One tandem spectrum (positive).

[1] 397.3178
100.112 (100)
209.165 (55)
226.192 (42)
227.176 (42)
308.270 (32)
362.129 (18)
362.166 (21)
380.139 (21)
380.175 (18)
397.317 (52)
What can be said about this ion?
Fragments with one fitting formula: 100.112 C6H14N+. Candidate ion formulas, none certain: C21H41N4O3+ (score 0.10, explains 40%). tR 4.8 min.

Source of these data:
Source given for the study: Ocean Environmental Samples
Mass spectrometer: Q Exactive
Method: Q Exactive
Dataset: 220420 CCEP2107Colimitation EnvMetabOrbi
